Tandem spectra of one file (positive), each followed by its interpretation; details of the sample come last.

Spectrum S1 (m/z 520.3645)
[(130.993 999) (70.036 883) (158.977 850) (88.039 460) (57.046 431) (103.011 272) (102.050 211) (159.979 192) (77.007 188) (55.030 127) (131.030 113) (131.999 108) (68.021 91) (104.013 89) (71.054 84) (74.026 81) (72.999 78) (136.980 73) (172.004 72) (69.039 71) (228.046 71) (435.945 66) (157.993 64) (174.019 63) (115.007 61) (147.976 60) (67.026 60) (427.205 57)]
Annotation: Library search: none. No confident formula. By mass alone: 88.039 C3H6NO2+, 57.046 C2H5N2+, 55.030 C2H3N2+. tR 2.4 min.

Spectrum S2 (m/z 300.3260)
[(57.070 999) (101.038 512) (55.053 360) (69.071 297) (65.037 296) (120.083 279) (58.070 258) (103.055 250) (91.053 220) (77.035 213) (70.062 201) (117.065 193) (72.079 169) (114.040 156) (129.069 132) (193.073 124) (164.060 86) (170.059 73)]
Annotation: Ion formula probably C19H42NO+. This scan alone may not settle the call. tR 2.4 min.

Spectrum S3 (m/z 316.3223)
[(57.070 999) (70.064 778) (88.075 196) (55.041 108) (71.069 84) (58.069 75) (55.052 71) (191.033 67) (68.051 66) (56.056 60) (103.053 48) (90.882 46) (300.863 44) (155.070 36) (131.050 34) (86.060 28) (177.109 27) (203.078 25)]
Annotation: Main product ions: 70.064 C4H8N+, 57.070 C4H9+. [M+H]+ of C19H41NO2; a weak lead is 2-[2-hydroxyethyl(pentadecyl)amino]ethanol, CCCCCCCCCCCCCCCN(CCO)CCO or something close to it. tR 2.3 min.
Structure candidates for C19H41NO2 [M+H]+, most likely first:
  2-[2-hydroxyethyl(pentadecyl)amino]ethanol, CCCCCCCCCCCCCCCN(CCO)CCO: 54%
  something else: 46%

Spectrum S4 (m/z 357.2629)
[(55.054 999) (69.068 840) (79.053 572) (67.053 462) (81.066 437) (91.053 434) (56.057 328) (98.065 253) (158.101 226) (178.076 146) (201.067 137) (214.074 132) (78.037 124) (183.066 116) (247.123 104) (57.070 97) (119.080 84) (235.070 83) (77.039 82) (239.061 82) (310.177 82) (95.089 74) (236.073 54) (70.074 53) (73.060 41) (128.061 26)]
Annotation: Peaks explained: 69.068 C5H9+, 55.054 C4H7+. Likely formula C20H36O5 ([M+H]+, ion C20H37O5+). tR 2.4 min.

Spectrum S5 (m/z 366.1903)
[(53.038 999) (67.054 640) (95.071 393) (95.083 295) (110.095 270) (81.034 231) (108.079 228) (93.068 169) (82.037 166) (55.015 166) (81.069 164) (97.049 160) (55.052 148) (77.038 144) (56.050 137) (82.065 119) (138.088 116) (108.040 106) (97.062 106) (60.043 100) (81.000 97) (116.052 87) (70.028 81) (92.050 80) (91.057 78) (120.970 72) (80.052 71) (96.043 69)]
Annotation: Ion formula probably C19H28NO6+. tR 2.3 min.

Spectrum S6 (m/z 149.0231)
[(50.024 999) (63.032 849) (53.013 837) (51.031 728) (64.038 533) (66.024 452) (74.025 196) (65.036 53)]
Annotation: Ion formula probably C8H5O3+. Some main peaks are unassigned, so the spectrum may be mixed. tR 2.5 min.

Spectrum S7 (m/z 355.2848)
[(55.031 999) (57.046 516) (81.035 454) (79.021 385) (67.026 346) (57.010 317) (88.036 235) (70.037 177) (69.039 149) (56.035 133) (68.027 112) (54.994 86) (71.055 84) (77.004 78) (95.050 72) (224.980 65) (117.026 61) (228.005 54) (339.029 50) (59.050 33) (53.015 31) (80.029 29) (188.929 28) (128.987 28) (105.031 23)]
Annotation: The ion is C21H39O4+. This scan alone may not settle the call. Some main peaks are unassigned, so the spectrum may be mixed. tR 2.4 min.

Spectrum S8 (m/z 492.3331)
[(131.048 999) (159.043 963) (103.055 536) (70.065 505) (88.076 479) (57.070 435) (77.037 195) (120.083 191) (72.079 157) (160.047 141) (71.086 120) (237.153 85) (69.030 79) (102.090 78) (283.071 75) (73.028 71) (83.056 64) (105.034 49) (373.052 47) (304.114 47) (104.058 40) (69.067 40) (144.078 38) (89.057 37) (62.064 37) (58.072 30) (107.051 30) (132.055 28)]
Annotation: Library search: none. No confident formula. By mass alone: 88.076 C4H10NO+, 73.028 C3H5O2+, 71.086 C5H11+, 70.065 C4H8N+, 57.070 C4H9+. Commonly read as 70.065 (proline immonium), though other structures fit. tR 2.2 min.

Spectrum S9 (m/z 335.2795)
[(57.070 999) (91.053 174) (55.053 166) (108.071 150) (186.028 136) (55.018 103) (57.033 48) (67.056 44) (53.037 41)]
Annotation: Likely formula C18H38O5 ([M+H]+, ion C18H39O5+). This scan alone may not settle the call. tR 2.4 min.
Structure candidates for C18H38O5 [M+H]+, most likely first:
  2-[2-[2-(2-decoxyethoxy)ethoxy]ethoxy]ethanol, CCCCCCCCCCOCCOCCOCCOCCO: 42%
  2-[2-[2-[2-(3-methylnonoxy)ethoxy]ethoxy]ethoxy]ethanol, CCCCCCC(C)CCOCCOCCOCCOCCO: 5%
  something else: 53%

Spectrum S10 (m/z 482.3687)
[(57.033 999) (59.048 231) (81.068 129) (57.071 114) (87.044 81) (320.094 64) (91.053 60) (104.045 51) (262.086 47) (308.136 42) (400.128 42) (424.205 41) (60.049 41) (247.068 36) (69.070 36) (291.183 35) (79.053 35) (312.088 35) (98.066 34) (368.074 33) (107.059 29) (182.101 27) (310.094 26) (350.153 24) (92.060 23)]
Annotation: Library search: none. Ranked ion formulas (unconfirmed): C24H52NO8+ 0.27. By mass alone: 87.044 C4H7O2+, 59.048 C3H7O+, 57.071 C4H9+, 57.033 C3H5O+. tR 2.2 min.

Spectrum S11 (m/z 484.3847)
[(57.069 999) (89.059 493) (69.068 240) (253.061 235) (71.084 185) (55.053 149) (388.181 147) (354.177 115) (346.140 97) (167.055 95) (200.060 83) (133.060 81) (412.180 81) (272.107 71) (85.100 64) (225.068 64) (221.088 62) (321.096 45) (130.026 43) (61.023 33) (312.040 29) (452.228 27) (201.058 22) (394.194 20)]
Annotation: Likely formula C24H50O8 ([M+NH4]+, ion C24H54NO8+). Class: Organooxygen compounds. This scan alone may not settle the call. tR 2.3 min.
Structure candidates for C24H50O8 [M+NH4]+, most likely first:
  CCCCCCCCCCOCCOCCOCCOCCOCCOCCOCCO: 39%
  something else: 61%

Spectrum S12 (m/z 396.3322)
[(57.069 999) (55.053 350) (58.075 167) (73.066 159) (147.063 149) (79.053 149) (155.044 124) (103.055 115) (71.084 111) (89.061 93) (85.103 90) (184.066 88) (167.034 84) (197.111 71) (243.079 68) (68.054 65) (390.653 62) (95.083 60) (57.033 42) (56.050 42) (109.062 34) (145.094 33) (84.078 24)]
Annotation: Likely formula C20H42O6 ([M+NH4]+, ion C20H46NO6+). Class: Organooxygen compounds. This scan alone may not settle the call. tR 2.3 min.
Structure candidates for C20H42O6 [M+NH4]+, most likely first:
  2-[2-[2-[2-(2-decoxyethoxy)ethoxy]ethoxy]ethoxy]ethanol, CCCCCCCCCCOCCOCCOCCOCCOCCO: 27%
  CCCCCCC(C)CCOCCOCCOCCOCCOCCO: 4%
  something else: 69%

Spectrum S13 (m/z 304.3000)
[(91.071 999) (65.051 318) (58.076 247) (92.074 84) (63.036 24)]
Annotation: The ion is C21H38N+. Some main peaks are unassigned, so the spectrum may be mixed. tR 2.5 min.

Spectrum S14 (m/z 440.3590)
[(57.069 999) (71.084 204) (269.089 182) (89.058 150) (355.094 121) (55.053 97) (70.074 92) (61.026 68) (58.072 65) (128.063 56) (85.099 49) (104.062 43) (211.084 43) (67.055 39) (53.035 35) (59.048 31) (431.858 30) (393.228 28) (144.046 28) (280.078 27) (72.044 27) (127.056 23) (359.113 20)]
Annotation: Fragment formulas: 89.058 C4H9O2+, 71.084 C5H11+, 57.069 C4H9+. Likely formula C22H46O7 ([M+NH4]+, ion C22H50NO7+). tR 2.3 min.
Structure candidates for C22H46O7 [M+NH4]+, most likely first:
  CCCCCCCCCCOCCOCCOCCOCCOCCOCCO: 50%
  something else: 50%

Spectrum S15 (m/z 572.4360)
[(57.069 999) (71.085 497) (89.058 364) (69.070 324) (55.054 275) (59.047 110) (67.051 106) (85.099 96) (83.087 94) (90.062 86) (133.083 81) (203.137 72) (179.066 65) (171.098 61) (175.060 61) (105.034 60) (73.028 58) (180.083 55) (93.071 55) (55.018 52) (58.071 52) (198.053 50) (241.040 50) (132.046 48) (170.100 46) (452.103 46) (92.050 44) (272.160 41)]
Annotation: Main product ions: 89.058 C4H9O2+, 71.085 C5H11+, 69.070 C5H9+, 57.069 C4H9+. [M+NH4]+ of C28H58O10; a weak lead is CCCCCCCCCCOCCOCCOCCOCCOCCOCCOCCOCCOCCO or something close to it. tR 2.3 min.
Structure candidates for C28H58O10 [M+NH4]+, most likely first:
  CCCCCCCCCCOCCOCCOCCOCCOCCOCCOCCOCCOCCO: 53%
  something else: 47%

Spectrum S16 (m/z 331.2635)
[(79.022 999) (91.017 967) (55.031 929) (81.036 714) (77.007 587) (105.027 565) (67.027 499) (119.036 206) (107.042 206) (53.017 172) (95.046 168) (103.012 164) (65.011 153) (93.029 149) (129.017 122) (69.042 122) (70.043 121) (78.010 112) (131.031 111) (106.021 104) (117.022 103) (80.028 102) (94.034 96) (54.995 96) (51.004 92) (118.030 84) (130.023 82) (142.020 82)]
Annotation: The ion is C22H35O2+. This scan alone may not settle the call. Some main peaks are unassigned, so the spectrum may be mixed. tR 2.4 min.

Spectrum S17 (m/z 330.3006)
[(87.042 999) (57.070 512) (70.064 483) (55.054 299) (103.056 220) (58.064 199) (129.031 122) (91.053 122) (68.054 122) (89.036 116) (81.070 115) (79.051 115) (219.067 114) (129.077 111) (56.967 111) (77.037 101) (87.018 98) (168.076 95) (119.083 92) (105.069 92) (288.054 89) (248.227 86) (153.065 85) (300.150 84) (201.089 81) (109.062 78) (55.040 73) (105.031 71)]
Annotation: The ion is C19H40NO3+. This scan alone may not settle the call. tR 2.2 min.

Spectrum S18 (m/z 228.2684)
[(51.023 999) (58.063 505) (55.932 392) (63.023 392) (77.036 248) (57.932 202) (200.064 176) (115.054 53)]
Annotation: Ion formula probably C15H34N+. This scan alone may not settle the call. tR 2.2 min.

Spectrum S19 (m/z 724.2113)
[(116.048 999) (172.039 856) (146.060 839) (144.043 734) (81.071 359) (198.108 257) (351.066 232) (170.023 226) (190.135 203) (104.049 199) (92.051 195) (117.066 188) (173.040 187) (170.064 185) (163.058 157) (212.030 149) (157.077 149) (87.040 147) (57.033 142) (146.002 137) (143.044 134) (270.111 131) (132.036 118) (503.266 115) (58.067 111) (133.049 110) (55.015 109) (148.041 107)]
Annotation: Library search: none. No confident formula. By mass alone: 143.044 C5H7N2O3+, 81.071 C6H9+, 58.067 C3H8N+, 57.033 C3H5O+. tR 2.3 min.

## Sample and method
Organism or sample type: Antarctic bacteria
Instrument: Agilent QTOF
Preparation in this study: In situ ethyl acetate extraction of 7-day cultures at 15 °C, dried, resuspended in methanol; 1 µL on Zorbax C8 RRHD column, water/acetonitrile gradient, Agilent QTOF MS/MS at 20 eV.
Medium: YES
Project: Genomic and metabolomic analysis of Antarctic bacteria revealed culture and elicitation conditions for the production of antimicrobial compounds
